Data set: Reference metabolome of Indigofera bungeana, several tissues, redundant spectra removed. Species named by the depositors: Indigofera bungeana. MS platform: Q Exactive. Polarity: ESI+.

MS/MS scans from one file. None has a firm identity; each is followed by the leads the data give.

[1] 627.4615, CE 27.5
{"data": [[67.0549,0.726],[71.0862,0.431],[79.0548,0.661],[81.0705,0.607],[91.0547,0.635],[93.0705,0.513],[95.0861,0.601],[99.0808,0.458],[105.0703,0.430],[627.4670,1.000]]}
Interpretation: By mass alone: 105.0703 C8H9+, 99.0808 C6H11O+, 95.0861 C7H11+, 91.0547 C7H7+. Commonly read as 91.0547 (benzyl or tropylium), though other structures fit. Formula: undetermined. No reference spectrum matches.

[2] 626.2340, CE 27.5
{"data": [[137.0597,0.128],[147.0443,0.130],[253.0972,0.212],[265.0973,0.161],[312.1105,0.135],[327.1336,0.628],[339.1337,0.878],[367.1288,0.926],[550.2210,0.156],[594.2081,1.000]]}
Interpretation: Mass differences fit CH4O to 594.2081. By mass alone: 137.0597 C8H9O2+. Ranked ion formulas (unconfirmed): C31H36N3O11+ (score 0.17, explains 90%). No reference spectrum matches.

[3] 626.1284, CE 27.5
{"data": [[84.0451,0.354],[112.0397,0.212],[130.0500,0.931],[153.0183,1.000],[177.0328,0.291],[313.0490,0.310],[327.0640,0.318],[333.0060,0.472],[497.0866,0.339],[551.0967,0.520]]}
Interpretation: Mass differences fit C2H5NO2 to 551.0967, C5H7NO3 to 497.0866. By mass alone: 130.0500 C5H8NO3+, 112.0397 C5H6NO2+. Formula: undetermined. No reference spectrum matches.

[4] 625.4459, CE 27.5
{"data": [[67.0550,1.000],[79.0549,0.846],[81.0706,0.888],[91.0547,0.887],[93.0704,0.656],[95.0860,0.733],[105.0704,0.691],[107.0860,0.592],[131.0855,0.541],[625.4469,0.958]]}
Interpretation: Tentative composition C39H61O6+.
Assigned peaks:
  625.4469: C39H61O6+ precursor
  131.0855: C10H11+
  107.0860: C8H11+
  105.0704: C8H9+
  95.0860: C7H11+
  93.0704: C7H9+
  91.0547: C7H7+
  81.0706: C6H9+
  79.0549: C6H7+
  67.0550: C5H7+

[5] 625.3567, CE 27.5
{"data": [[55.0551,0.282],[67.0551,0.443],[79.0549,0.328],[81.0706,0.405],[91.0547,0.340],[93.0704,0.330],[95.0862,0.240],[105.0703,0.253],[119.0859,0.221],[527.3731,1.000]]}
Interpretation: Composition C33H53O11+; not identified further.
Assigned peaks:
  119.0859: C9H11+
  105.0703: C8H9+
  95.0862: C7H11+
  93.0704: C7H9+
  91.0547: C7H7+
  81.0706: C6H9+
  79.0549: C6H7+
  67.0551: C5H7+
  55.0551: C4H7+

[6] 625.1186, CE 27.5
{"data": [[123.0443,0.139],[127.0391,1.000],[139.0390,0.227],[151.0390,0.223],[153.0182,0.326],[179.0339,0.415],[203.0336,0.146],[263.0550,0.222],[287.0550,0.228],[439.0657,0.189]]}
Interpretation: Likely formula C30H24O15 ([M+H]+, ion C30H25O15+).
Possible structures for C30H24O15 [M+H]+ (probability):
  CC(=O)Oc1cc(OC(C)=O)cc(Oc2c(OC(C)=O)cc(OC(C)=O)c3c2Oc2c(OC(C)=O)cc(OC(C)=O)cc2O3)c1: 20%
  something else: 80%
Assigned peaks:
  439.0657: C22H15O10+
  287.0550: C15H11O6+
  263.0550: C13H11O6+
  203.0336: C11H7O4+
  179.0339: C9H7O4+
  153.0182: C7H5O4+
  151.0390: C8H7O3+
  139.0390: C7H7O3+
  127.0391: C6H7O3+
  123.0443: C7H7O2+

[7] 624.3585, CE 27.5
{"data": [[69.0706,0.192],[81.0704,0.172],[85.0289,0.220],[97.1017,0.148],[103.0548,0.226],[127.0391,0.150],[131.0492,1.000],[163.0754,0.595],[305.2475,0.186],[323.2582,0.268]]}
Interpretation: Tentative composition C29H54NO13+.
Assigned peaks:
  323.2582: C20H35O3+
  305.2475: C20H33O2+
  163.0754: C10H11O2+
  131.0492: C9H7O+
  127.0391: C6H7O3+
  103.0548: C8H7+
  97.1017: C7H13+
  85.0289: C4H5O2+
  81.0704: C6H9+
  69.0706: C5H9+

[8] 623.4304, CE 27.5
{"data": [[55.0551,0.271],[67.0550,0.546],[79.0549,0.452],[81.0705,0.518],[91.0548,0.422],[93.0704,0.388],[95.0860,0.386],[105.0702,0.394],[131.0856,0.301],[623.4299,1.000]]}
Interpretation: By mass alone: 131.0856 C10H11+, 105.0702 C8H9+, 95.0860 C7H11+, 93.0704 C7H9+, 91.0548 C7H7+. Commonly read as 91.0548 (benzyl or tropylium), though other structures fit. Formula: undetermined. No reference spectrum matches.

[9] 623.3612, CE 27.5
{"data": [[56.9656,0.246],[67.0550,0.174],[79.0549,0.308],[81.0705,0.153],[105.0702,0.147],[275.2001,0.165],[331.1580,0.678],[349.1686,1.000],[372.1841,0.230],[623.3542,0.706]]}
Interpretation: By mass alone: 105.0702 C8H9+. Formula: undetermined. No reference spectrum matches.

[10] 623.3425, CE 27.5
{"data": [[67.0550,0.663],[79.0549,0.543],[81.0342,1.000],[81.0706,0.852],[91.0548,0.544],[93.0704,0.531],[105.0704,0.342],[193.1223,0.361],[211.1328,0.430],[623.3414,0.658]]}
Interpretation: Tentative composition C33H51O11+.
Assigned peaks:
  623.3414: C33H51O11+ precursor
  211.1328: C12H19O3+
  193.1223: C12H17O2+
  105.0704: C8H9+
  93.0704: C7H9+
  91.0548: C7H7+
  81.0706: C6H9+
  81.0342: C5H5O+
  79.0549: C6H7+
  67.0550: C5H7+

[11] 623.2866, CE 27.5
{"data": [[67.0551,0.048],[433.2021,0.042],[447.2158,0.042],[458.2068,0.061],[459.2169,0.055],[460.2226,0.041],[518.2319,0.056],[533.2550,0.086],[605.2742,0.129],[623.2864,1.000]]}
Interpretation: Likely formula C36H38N4O6 ([M+H]+, ion C36H39N4O6+). Likely class: Tetrapyrroles and derivatives.
Assigned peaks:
  623.2864: C36H39N4O6+ precursor
  533.2550: C33H33N4O3+
  518.2319: C34H32NO4+
  460.2226: C27H30N3O4+
  458.2068: C27H28N3O4+
  447.2158: C28H31O5+
  67.0551: C5H7+

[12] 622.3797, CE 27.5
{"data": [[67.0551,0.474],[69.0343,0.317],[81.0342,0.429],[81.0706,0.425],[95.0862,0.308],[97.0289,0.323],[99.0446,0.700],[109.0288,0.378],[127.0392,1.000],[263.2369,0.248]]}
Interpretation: Tentatively CCCCCC=CCC=CCCCCCCCC(=O)OCC1OC(OC2OC(CO)C(O)C(O)C2O)C(O)C(O)C1O or a related isomer (C30H52O12, [M+NH4]+).
Possible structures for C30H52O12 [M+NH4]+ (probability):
  CCCCCC=CCC=CCCCCCCCC(=O)OCC1(OC2OC(CO)C(O)C(O)C2O)OC(CO)C(O)C1O: 6%
  CCCCCC=CCC=CCCCCCCCC(=O)OCC1OC(OC2(CO)OC(CO)C(O)C2O)C(O)C(O)C1O: 6%
  CCCCCC=CCC=CCCCCCCCC(=O)OCC1OC(CO)(OC2OC(CO)C(O)C(O)C2O)C(O)C1O: 3%
  CCCCCC=CCC=CCCCCCCCC(=O)OCC1OC(OC2OC(CO)C(O)C(O)C2O)C(O)C(O)C1O: 3%
  something else: 82%
Assigned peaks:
  263.2369: C18H31O+
  127.0392: C6H7O3+
  109.0288: C6H5O2+
  99.0446: C5H7O2+
  97.0289: C5H5O2+
  95.0862: C7H11+
  81.0706: C6H9+
  81.0342: C5H5O+
  69.0343: C4H5O+
  67.0551: C5H7+

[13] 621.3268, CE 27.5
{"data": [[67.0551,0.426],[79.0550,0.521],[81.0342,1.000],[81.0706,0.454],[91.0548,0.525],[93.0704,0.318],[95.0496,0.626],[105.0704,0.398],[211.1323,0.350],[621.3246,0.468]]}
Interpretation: Tentative composition C33H49O11+.
Assigned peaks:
  621.3246: C33H49O11+ precursor
  211.1323: C12H19O3+
  105.0704: C8H9+
  95.0496: C6H7O+
  93.0704: C7H9+
  91.0548: C7H7+
  81.0706: C6H9+
  81.0342: C5H5O+
  79.0550: C6H7+
  67.0551: C5H7+

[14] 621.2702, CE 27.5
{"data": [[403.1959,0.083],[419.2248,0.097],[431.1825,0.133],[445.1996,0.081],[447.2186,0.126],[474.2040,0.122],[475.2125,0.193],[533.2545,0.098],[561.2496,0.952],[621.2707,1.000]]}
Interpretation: Tentative composition C36H37N4O6+.
Assigned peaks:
  621.2707: C36H37N4O6+ precursor
  561.2496: C34H33N4O4+
  533.2545: C33H33N4O3+
  475.2125: C30H27N4O2+
  447.2186: C29H27N4O+
  419.2248: C30H29NO+•

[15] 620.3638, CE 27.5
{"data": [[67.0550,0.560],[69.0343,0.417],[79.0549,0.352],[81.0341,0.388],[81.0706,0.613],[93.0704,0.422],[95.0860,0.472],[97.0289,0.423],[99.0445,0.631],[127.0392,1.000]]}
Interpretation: Tentatively CCC=CCC=CCC=CCCCCCCCC(=O)OCC1OC(CO)(OC2OC(CO)C(O)C(O)C2O)C(O)C1O or a related isomer (C30H50O12, [M+NH4]+).
Possible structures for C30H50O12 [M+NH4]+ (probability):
  CCC=CCC=CCC=CCCCCCCCC(=O)OCC1OC(CO)(OC2OC(CO)C(O)C(O)C2O)C(O)C1O: 8%
  CCC=CCC=CCC=CCCCCCCCC(=O)OCC1OC(OC2(CO)OC(CO)C(O)C2O)C(O)C(O)C1O: 7%
  CCC=CCC=CCC=CCCCCCCCC(=O)OCC1(OC2OC(CO)C(O)C(O)C2O)OC(CO)C(O)C1O: 7%
  something else: 78%
Assigned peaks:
  127.0392: C6H7O3+
  99.0445: C5H7O2+
  97.0289: C5H5O2+
  95.0860: C7H11+
  93.0704: C7H9+
  81.0706: C6H9+
  81.0341: C5H5O+
  79.0549: C6H7+
  69.0343: C4H5O+
  67.0550: C5H7+

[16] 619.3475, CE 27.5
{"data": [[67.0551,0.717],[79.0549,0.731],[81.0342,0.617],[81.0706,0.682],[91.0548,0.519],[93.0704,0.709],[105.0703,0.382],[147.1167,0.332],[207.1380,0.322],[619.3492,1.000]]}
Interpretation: By mass alone: 147.1167 C11H15+, 105.0703 C8H9+, 93.0704 C7H9+, 91.0548 C7H7+. Commonly read as 91.0548 (benzyl or tropylium), though other structures fit. Formula: undetermined. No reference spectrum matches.

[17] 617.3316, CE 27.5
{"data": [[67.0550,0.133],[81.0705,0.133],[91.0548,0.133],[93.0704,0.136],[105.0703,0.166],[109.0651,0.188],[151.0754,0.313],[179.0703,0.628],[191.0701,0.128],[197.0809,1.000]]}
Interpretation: Tentative composition C34H49O10+.
Assigned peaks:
  197.0809: C10H13O4+
  191.0701: C11H11O3+
  179.0703: C10H11O3+
  151.0754: C9H11O2+
  109.0651: C7H9O+
  105.0703: C8H9+
  93.0704: C7H9+
  91.0548: C7H7+
  81.0705: C6H9+
  67.0550: C5H7+

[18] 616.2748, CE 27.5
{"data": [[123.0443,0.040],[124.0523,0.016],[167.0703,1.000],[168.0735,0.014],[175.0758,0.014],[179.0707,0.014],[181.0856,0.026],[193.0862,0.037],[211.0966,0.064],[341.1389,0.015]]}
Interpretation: Ranked ion formulas (unconfirmed): C32H42NO11+ (score 0.76, explains 89%). Under C32H42NO11+: peaks explained: 211.0966 C11H15O4+, 167.0703 C9H11O3+, 123.0443 C7H7O2+. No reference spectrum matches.

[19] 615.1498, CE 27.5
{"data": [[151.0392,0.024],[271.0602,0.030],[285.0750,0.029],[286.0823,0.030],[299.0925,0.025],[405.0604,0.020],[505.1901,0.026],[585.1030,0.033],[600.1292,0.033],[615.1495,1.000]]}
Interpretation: Tentative composition C33H27O12+.
Assigned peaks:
  615.1495: C33H27O12+ precursor
  585.1030: C31H21O12+
  405.0604: C22H13O8+
  299.0925: C17H15O5+
  285.0750: C16H13O5+
  271.0602: C15H11O5+
  151.0392: C8H7O3+

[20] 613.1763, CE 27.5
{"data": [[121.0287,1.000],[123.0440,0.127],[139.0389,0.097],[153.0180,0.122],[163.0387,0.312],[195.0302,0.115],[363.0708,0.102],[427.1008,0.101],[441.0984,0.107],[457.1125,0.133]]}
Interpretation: Likely formula C27H32O16 ([M+H]+, ion C27H33O16+).
Assigned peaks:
  363.0708: C17H15O9+
  163.0387: C9H7O3+
  153.0180: C7H5O4+
  139.0389: C7H7O3+
  123.0440: C7H7O2+
  121.0287: C7H5O2+

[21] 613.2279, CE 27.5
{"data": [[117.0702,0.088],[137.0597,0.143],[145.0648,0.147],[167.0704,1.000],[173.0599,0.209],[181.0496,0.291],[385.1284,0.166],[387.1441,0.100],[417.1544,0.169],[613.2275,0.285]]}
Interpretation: Tentative composition C32H37O12+. Likely class: Furanoid lignans.
Assigned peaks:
  613.2275: C32H37O12+ precursor
  417.1544: C22H25O8+
  387.1441: C21H23O7+
  385.1284: C21H21O7+
  181.0496: C9H9O4+
  173.0599: C11H9O2+
  167.0704: C9H11O3+
  145.0648: C10H9O+
  137.0597: C8H9O2+
  117.0702: C9H9+

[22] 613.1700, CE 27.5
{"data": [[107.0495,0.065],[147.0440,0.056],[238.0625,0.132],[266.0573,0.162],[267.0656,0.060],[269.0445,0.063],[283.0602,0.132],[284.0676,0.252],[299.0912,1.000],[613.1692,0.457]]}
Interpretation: By mass alone: 107.0495 C7H7O+. Ranked ion formulas (unconfirmed): C26H33N2O13S+ (score 0.10, explains 94%). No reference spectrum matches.

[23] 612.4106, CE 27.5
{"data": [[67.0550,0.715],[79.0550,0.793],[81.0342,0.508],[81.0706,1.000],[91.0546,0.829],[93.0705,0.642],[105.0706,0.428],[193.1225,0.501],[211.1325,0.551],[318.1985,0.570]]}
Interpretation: Tentative composition C33H58NO9+.
Assigned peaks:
  318.1985: C23H26O+•
  211.1325: C12H19O3+
  193.1225: C12H17O2+
  105.0706: C8H9+
  93.0705: C7H9+
  91.0546: C7H7+
  81.0706: C6H9+
  81.0342: C5H5O+
  79.0550: C6H7+
  67.0550: C5H7+

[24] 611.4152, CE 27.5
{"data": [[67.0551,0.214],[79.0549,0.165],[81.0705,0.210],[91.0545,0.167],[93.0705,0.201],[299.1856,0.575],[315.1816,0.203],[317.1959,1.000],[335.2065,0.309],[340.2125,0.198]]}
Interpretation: By mass alone: 91.0545 C7H7+. Commonly read as 91.0545 (benzyl or tropylium), though other structures fit. Formula: undetermined. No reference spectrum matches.

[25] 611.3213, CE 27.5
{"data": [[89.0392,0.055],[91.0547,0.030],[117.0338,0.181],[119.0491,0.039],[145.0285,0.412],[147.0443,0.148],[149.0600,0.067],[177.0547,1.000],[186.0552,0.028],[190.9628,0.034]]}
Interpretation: Tentative composition C35H47O9+.
Assigned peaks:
  177.0547: C10H9O3+
  149.0600: C9H9O2+
  147.0443: C9H7O2+
  145.0285: C9H5O2+
  117.0338: C8H5O+
  89.0392: C7H5+

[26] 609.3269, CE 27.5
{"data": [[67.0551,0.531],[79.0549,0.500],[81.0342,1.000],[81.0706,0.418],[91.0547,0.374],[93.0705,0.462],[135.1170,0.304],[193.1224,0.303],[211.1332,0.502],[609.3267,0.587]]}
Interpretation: Tentative composition C32H49O11+.
Assigned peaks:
  609.3267: C32H49O11+ precursor
  211.1332: C12H19O3+
  193.1224: C12H17O2+
  135.1170: C10H15+
  93.0705: C7H9+
  91.0547: C7H7+
  81.0706: C6H9+
  81.0342: C5H5O+
  79.0549: C6H7+
  67.0551: C5H7+

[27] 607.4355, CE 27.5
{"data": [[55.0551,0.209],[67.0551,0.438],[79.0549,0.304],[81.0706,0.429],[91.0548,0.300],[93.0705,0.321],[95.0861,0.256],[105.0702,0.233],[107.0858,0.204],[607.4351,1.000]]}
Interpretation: By mass alone: 107.0858 C8H11+, 105.0702 C8H9+. Formula: undetermined. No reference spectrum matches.

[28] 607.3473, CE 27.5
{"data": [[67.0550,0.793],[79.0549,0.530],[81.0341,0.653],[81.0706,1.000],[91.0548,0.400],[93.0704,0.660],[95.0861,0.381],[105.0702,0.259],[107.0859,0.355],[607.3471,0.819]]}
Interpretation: Tentative composition C33H51O10+.
Assigned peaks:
  607.3471: C33H51O10+ precursor
  107.0859: C8H11+
  105.0702: C8H9+
  95.0861: C7H11+
  93.0704: C7H9+
  91.0548: C7H7+
  81.0706: C6H9+
  81.0341: C5H5O+
  79.0549: C6H7+
  67.0550: C5H7+

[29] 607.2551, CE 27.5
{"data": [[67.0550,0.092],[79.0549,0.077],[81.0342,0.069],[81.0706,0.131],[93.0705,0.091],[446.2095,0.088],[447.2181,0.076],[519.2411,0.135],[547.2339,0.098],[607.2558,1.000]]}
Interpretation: Tentative composition C35H35N4O6+. This spectrum alone may not be enough to confirm it.
Assigned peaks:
  607.2558: C35H35N4O6+ precursor
  547.2339: C33H31N4O4+
  519.2411: C34H33NO4+•
  93.0705: C7H9+
  81.0706: C6H9+
  81.0342: C5H5O+
  79.0549: C6H7+
  67.0550: C5H7+

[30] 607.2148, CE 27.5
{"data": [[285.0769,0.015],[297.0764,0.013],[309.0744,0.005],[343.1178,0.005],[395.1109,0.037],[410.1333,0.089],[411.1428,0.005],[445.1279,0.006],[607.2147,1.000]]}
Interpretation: Likely formula C31H36O11 ([M+Na]+, ion C31H36NaO11+). Likely class: Furanoid lignans.
Possible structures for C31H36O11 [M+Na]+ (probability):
  buddlenol B, COc1cc(C(O)C(CO)Oc2c(OC)cc(C3Oc4c(OC)cc(C=CCO)cc4C3CO)cc2OC)ccc1O: 25%
  Hedyotol C, COc1cc(C(O)C(CO)Oc2c(OC)cc(C3OCC4C(c5ccc(O)c(OC)c5)OCC34)cc2OC)ccc1O: 23%
  something else: 52%
Assigned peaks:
  607.2147: C31H36NaO11+ precursor
  410.1333: C21H23NaO7+•
  395.1109: C20H20NaO7+
  343.1178: C19H19O6+
  309.0744: C16H14NaO5+
  297.0764: C17H13O5+
  285.0769: C16H13O5+

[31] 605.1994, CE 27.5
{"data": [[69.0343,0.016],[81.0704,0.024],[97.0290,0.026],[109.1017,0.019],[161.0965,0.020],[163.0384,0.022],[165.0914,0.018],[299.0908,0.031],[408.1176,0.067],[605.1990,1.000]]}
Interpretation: By mass alone: 165.0914 C10H13O2+, 109.1017 C8H13+. Formula: undetermined. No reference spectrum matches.

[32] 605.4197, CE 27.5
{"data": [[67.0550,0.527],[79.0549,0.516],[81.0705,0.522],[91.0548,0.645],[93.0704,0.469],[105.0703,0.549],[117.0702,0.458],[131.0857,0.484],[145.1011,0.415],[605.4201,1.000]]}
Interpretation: Tentative composition C39H57O5+.
Assigned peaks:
  605.4201: C39H57O5+ precursor
  145.1011: C11H13+
  131.0857: C10H11+
  117.0702: C9H9+
  105.0703: C8H9+
  93.0704: C7H9+
  91.0548: C7H7+
  81.0705: C6H9+
  79.0549: C6H7+
  67.0550: C5H7+

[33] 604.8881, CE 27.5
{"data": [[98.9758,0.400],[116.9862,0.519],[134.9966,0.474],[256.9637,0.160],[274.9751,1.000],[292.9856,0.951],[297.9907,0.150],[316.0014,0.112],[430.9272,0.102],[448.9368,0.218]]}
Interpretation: Reads as inorganic or metal-containing ion.

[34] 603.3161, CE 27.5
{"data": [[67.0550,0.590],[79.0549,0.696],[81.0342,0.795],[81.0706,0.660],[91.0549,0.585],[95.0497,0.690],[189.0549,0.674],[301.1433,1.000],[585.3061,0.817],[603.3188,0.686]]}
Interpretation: Tentative composition C33H47O10+.
Assigned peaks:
  603.3188: C33H47O10+ precursor
  585.3061: C33H45O9+
  301.1433: C18H21O4+
  189.0549: C11H9O3+
  95.0497: C6H7O+
  91.0549: C7H7+
  81.0706: C6H9+
  81.0342: C5H5O+
  79.0549: C6H7+
  67.0550: C5H7+
